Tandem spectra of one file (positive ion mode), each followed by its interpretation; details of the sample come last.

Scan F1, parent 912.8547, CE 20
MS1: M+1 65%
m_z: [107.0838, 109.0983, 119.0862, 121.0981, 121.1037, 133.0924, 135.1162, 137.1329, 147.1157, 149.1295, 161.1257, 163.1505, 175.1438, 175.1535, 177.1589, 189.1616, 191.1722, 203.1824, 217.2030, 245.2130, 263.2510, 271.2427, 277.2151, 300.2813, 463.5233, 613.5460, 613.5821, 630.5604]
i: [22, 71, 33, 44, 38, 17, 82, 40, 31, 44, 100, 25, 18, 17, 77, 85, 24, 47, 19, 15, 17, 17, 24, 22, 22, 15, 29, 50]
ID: Small ions: 137.1329 C10H17+, 119.0862 C9H11+. Retention 626 s.

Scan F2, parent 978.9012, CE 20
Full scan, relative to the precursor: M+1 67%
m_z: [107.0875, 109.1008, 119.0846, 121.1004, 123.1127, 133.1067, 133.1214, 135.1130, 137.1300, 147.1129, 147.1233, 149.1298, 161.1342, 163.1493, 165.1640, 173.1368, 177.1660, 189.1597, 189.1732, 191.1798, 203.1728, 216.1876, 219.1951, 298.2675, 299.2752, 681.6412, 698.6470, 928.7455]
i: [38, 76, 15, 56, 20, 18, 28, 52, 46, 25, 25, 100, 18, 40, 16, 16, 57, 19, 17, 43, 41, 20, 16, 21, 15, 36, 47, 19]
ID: Small ions: 165.1640 C12H21+, 163.1493 C12H19+, 147.1129 C6H15N2O2+, 109.1008 C8H13+. Retention 639 s.

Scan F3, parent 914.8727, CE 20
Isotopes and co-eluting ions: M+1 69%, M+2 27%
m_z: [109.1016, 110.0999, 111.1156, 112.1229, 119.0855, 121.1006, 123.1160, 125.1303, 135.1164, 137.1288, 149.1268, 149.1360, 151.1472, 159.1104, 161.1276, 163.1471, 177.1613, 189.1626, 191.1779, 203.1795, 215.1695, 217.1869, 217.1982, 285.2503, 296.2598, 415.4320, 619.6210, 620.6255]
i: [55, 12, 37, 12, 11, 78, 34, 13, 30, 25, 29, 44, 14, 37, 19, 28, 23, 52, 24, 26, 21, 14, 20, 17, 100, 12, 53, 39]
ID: Ion formula probably C63H112NO2+. A better scan would help confirm this. Retention 638 s.

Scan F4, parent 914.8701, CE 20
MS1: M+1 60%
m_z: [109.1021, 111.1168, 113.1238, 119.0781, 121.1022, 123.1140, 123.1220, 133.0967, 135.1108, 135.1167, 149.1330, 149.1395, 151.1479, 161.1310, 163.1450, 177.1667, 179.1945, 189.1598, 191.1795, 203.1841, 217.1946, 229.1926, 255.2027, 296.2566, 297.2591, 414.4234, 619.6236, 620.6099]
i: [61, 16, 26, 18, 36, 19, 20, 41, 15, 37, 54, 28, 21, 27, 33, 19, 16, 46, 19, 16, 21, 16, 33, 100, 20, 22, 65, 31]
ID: Ion formula probably C63H112NO2+. A better scan would help confirm this. Retention 640 s.

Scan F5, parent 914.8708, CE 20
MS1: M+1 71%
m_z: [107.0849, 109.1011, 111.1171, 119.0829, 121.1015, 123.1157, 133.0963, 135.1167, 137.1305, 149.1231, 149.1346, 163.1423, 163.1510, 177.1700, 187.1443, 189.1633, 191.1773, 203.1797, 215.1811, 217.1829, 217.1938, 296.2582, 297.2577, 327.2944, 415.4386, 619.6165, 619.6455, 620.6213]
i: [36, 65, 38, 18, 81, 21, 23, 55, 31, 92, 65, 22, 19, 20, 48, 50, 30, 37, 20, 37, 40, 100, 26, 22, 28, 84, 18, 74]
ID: Ion formula probably C63H112NO2+. A better scan would help confirm this. Retention 639 s.

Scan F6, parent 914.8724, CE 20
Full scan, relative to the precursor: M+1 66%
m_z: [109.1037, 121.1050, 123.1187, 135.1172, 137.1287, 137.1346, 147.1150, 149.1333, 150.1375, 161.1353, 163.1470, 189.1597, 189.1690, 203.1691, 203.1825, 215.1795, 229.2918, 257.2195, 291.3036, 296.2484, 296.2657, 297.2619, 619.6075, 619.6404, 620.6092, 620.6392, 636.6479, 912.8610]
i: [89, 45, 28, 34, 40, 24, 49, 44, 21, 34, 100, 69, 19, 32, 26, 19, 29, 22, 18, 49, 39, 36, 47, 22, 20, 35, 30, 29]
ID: Ion formula probably C63H112NO2+. A better scan would help confirm this. Some main peaks are unassigned, so the spectrum may be mixed. Retention 636 s.

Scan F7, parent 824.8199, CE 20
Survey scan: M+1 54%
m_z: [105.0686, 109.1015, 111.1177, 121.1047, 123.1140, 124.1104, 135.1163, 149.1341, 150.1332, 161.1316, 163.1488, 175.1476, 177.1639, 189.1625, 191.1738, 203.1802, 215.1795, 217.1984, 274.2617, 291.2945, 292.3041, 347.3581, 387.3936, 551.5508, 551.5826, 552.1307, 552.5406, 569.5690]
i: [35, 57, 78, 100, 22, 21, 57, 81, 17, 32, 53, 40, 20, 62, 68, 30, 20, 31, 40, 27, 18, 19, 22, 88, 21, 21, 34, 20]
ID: Small ions: 163.1488 C12H19+, 111.1177 C8H15+, 109.1015 C8H13+. Retention 638 s.

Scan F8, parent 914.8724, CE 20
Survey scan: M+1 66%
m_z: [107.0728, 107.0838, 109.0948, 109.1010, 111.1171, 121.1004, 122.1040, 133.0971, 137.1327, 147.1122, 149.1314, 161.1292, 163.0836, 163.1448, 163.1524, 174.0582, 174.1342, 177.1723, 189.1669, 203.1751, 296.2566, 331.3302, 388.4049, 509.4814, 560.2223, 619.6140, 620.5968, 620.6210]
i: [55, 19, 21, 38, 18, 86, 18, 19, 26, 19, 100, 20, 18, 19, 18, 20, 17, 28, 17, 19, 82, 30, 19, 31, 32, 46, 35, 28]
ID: Ion formula probably C63H112NO2+. A better scan would help confirm this. Retention 636 s.

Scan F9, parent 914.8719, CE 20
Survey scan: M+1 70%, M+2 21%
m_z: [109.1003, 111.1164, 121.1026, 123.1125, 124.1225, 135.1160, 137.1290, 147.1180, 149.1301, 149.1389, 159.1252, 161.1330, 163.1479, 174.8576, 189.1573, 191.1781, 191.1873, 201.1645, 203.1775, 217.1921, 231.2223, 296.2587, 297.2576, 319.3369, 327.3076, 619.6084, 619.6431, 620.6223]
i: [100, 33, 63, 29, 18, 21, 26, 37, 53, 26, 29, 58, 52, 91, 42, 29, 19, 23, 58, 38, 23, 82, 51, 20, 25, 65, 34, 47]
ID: Ion formula probably C63H112NO2+. A better scan would help confirm this. Retention 636 s.

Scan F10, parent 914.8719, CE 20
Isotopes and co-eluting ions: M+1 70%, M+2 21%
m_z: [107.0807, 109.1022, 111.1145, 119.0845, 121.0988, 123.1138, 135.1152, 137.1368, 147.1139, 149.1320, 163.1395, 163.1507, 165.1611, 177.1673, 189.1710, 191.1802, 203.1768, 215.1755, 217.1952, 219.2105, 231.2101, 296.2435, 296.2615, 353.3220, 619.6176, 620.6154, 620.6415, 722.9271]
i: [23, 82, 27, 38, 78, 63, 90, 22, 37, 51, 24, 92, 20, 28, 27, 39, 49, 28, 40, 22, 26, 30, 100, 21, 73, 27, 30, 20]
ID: Ion formula probably C63H112NO2+. A better scan would help confirm this. Some main peaks are unassigned, so the spectrum may be mixed. Retention 636 s.

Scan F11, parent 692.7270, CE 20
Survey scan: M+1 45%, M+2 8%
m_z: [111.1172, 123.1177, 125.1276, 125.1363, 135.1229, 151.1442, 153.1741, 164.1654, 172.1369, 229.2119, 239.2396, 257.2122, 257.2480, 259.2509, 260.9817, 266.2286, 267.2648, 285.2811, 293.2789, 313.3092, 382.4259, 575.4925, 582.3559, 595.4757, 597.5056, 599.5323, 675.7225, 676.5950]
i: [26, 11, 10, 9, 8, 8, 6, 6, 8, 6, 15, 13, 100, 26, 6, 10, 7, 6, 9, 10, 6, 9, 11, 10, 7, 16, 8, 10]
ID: Ranked ion formulas (unconfirmed): C46H94NO2+, score 0.56. The first would be C46H90O2 as [M+NH4]+. Assuming C46H94NO2+: peaks explained: 313.3092 C20H41O2+, 285.2811 C18H37O2+, 257.2480 C16H33O2+, 111.1172 C8H15+. Retention 632 s.

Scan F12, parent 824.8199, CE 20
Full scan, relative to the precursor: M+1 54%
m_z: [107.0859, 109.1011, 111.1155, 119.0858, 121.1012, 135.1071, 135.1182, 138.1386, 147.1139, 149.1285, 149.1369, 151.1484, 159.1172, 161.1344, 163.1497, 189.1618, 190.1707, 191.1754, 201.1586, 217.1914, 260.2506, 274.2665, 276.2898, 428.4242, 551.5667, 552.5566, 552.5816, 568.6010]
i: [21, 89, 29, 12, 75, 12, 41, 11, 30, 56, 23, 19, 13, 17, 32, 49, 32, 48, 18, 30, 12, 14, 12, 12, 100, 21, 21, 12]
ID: Small ions: 163.1497 C12H19+, 159.1172 C12H15+, 151.1484 C11H19+, 149.1285 C6H17N2O2+, 119.0858 C9H11+, 109.1011 C8H13+, 107.0859 C8H11+. Retention 638 s.

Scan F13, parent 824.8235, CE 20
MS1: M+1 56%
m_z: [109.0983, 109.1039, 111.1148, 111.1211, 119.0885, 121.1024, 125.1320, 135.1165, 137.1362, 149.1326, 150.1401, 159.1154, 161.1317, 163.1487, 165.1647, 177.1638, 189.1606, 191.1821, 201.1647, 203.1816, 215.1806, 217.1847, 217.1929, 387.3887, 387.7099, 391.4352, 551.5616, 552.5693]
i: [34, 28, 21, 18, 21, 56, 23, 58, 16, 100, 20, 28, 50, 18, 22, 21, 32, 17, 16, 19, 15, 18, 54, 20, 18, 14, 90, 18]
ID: Small ions: 165.1647 C12H21+, 163.1487 C12H19+, 149.1326 C11H17+, 125.1320 C9H17+. Retention 639 s.

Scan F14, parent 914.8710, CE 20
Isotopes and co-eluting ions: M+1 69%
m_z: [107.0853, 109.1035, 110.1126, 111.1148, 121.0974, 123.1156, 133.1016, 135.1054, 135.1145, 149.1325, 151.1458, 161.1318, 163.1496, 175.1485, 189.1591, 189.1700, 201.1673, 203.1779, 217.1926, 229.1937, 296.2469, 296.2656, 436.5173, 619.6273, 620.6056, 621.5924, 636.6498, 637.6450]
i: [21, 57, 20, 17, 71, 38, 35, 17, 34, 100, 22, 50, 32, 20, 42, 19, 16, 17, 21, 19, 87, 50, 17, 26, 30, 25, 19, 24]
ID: Ion formula probably C63H112NO2+. A better scan would help confirm this. Retention 637 s.

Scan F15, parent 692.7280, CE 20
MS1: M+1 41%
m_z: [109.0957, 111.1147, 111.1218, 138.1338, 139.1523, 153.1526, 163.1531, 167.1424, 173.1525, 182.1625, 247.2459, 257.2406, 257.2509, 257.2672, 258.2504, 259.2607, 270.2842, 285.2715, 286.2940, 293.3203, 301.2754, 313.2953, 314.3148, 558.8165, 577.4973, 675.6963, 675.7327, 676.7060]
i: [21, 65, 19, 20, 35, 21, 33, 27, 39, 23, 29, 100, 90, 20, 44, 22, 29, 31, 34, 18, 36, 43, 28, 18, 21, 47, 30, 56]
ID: No annotation. Retention 632 s.

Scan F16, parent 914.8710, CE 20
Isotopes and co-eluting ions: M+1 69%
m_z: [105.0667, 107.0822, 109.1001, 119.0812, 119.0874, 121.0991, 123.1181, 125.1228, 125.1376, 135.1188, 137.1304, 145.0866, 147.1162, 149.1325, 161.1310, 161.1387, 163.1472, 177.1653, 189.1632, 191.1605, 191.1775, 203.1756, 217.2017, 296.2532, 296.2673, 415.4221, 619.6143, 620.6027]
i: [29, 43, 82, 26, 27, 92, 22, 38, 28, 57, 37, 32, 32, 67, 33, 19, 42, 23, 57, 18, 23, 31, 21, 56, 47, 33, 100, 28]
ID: Ion formula probably C63H112NO2+. A better scan would help confirm this. Some main peaks are unassigned, so the spectrum may be mixed. Retention 637 s.

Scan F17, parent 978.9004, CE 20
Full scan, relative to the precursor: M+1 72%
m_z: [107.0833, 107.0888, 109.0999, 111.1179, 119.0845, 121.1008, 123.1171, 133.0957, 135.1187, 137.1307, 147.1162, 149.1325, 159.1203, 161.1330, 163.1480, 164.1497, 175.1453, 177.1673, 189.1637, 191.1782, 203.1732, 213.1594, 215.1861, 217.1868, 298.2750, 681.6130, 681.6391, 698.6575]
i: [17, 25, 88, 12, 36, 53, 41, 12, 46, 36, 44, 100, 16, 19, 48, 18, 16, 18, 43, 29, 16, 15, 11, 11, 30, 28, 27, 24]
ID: Small ions: 163.1480 C12H19+, 161.1330 C12H17+, 149.1325 C11H17+, 111.1179 C8H15+. Retention 640 s.

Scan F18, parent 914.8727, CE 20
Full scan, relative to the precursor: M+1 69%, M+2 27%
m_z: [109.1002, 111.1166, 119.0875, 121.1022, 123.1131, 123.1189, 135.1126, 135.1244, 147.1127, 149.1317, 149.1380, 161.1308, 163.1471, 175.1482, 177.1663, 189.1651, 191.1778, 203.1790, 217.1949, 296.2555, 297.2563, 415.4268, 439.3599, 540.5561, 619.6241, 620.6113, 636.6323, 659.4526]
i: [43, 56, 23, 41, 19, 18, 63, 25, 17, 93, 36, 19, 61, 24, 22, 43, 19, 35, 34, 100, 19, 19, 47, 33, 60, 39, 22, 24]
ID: Ion formula probably C63H112NO2+. A better scan would help confirm this. Retention 637 s.

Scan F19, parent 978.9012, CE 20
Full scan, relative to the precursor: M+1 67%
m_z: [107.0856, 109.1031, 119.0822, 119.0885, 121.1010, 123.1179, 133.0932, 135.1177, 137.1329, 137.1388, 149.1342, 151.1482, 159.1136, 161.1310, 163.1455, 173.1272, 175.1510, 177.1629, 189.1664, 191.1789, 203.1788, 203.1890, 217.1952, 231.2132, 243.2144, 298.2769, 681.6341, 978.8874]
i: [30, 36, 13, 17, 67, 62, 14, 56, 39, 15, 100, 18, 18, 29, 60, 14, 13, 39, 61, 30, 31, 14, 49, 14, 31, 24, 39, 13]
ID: Small ions: 151.1482 C11H19+, 137.1329 C10H17+, 107.0856 C8H11+. Retention 639 s.

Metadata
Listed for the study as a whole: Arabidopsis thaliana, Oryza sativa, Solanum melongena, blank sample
Acquired on: Waters XEVO-G2QTOF
Dataset: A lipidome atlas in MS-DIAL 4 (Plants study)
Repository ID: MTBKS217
